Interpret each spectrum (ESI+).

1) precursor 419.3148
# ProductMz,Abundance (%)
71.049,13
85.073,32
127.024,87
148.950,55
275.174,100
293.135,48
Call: Ion formula probably C26H43O4+. This scan alone may not settle the call. Some main peaks are unassigned, so the spectrum may be mixed. RT 16.3 min.

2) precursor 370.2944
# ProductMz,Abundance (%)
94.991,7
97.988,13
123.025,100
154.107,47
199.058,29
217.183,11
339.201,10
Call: Composition C21H40NO4+; not identified further. This scan alone may not settle the call. Some main peaks are unassigned, so the spectrum may be mixed. RT 16.3 min.

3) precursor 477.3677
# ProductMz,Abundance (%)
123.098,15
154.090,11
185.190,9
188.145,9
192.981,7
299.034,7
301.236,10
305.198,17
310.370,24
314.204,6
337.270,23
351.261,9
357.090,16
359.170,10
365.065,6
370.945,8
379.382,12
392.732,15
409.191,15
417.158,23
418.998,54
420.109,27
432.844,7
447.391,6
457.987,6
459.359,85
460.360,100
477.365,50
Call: Ion formula probably C28H49N2O4+. Some main peaks are unassigned, so the spectrum may be mixed. RT 16.4 min.

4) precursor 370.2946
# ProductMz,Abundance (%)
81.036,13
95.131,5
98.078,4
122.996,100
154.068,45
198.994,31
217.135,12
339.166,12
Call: Ion formula probably C21H40NO4+. This scan alone may not settle the call. RT 16.4 min.

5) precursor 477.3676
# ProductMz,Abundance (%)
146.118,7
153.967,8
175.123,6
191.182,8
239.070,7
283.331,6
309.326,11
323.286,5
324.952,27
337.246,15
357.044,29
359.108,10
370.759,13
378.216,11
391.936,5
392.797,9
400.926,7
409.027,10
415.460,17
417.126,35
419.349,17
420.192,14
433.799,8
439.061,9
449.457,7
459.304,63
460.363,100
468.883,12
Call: Ion formula probably C28H49N2O4+. Some main peaks are unassigned, so the spectrum may be mixed. RT 16.5 min.

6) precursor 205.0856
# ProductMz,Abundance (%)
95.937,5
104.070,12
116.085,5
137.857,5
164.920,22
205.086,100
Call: Ion formula probably C12H13O3+. This scan alone may not settle the call. RT 16.7 min.

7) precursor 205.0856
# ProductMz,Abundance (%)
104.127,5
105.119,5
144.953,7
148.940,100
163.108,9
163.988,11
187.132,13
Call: Ion formula probably C12H13O3+. This scan alone may not settle the call. Some main peaks are unassigned, so the spectrum may be mixed. RT 16.7 min.

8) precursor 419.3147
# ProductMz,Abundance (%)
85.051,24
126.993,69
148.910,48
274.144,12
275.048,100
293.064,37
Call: Composition C26H43O4+; not identified further. This scan alone may not settle the call. Some main peaks are unassigned, so the spectrum may be mixed. RT 16.8 min.

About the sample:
Instrument: LTQ Velos ETD
Study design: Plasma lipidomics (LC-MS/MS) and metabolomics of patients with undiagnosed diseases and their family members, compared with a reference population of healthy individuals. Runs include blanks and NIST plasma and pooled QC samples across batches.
Run type: blank
Method: LC-MS/MS lipidomics, positive mode
Title: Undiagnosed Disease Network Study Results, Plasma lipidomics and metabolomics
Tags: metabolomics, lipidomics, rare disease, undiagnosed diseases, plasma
